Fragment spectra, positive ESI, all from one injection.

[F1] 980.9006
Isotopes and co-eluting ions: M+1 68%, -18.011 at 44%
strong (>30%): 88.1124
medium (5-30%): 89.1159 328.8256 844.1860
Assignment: Best ion formula, uncertain: C64H118NO5+. Another ion of the same compound would help confirm this. tR 1012 s. Energy setting: 40.
Fragment ions: 88.1124 C5H14N+

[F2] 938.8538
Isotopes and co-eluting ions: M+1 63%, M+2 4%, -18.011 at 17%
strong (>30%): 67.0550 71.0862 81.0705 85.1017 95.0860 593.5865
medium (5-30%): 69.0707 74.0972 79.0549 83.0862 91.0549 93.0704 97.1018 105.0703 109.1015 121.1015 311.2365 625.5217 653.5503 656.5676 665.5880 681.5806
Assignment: Best ion formula, uncertain: C61H112NO5+. Another ion of the same compound would help confirm this. tR 1013 s. Energy setting: 40.
Fragment ions: 67.0550 C5H7+; 69.0707 C5H9+; 71.0862 C5H11+; 74.0972 C4H12N+; 79.0549 C6H7+; 81.0705 C6H9+; 83.0862 C6H11+; 85.1017 C6H13+; 91.0549 C7H7+; 93.0704 C7H9+; 95.0860 C7H11+; 97.1018 C7H13+; 105.0703 C8H9+; 109.1015 C8H13+; 121.1015 C9H13+; 311.2365 C22H31O+; 593.5865 C39H77O3+; 625.5217 C41H69O4+; 653.5503 C43H73O4+; 665.5880 C45H77O3+; 681.5806 C45H77O4+

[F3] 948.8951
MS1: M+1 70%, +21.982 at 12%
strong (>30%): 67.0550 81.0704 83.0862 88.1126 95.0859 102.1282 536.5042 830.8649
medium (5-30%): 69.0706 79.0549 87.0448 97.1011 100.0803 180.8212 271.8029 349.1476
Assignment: Best ion formula, uncertain: C60H118NO6+. A better scan would help confirm this. tR 1013 s. Energy setting: 40.
Fragment ions: 67.0550 C5H7+; 69.0706 C5H9+; 79.0549 C6H7+; 81.0704 C6H9+; 83.0862 C6H11+; 87.0448 C4H7O2+; 88.1126 C5H14N+; 95.0859 C7H11+; 97.1011 C7H13+; 102.1282 C6H16N+; 536.5042 C34H66NO3+

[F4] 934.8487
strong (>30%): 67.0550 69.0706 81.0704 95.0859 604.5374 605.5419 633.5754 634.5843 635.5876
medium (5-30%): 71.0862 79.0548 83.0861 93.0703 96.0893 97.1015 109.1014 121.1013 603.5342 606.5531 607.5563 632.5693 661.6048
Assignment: By mass alone: 121.1013 C9H13+, 109.1014 C8H13+, 97.1015 C7H13+, 95.0859 C7H11+, 93.0703 C7H9+, 83.0861 C6H11+, 81.0704 C6H9+, 79.0548 C6H7+, 71.0862 C5H11+, 69.0706 C5H9+, 67.0550 C5H7+. No formula scored well. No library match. The spectrum may be mixed. tR 1013 s. Energy setting: 40.

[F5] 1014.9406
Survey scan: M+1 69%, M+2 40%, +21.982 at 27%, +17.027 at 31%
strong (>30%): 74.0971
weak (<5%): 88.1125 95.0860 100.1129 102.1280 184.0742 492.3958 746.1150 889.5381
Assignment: Ion formula C65H124NO6+; adduct and structure open. A better scan would help confirm this. tR 1014 s. Energy setting: 40.

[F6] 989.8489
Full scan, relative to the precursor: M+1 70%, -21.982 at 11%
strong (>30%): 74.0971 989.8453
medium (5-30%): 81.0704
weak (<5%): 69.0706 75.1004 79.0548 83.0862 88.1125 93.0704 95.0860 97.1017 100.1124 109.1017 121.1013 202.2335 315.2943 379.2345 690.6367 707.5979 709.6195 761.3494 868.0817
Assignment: By mass alone: 95.0860 C7H11+, 81.0704 C6H9+, 74.0971 C4H12N+, 69.0706 C5H9+. No formula scored well. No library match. tR 1014 s. Energy setting: 40.

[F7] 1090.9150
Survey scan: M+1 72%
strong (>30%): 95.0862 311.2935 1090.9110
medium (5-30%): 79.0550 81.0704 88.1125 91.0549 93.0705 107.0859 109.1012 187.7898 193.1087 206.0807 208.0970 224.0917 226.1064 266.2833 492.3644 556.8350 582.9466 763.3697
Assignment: By mass alone: 109.1012 C8H13+, 107.0859 C8H11+, 95.0862 C7H11+, 93.0705 C7H9+, 91.0549 C7H7+, 88.1125 C5H14N+, 81.0704 C6H9+, 79.0550 C6H7+. Often a marker: 91.0549 (benzyl or tropylium); isomers are possible. No formula scored well. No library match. tR 1014 s. Energy setting: 40.

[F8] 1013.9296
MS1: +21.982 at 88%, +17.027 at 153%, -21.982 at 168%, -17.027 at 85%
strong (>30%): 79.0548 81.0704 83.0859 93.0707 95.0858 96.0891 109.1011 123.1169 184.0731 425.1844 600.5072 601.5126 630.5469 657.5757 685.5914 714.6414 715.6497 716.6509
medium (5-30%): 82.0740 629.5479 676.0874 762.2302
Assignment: By mass alone: 123.1169 C9H15+, 109.1011 C8H13+, 95.0858 C7H11+, 93.0707 C7H9+, 83.0859 C6H11+, 81.0704 C6H9+, 79.0548 C6H7+. No formula scored well. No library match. tR 1014 s. Energy setting: 40.

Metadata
Source: Mus musculus
MS platform: Thermo Q Exactive Plus Orbitrap
Material: heart
Treatment: transverse aortic constriction
Method: positive ion mode, reversed phase C18
Genotype: Fgf21 floxed control (wild type)
Time: 2 weeks post-surgery
Sample metadata: surgery: TAC
Study: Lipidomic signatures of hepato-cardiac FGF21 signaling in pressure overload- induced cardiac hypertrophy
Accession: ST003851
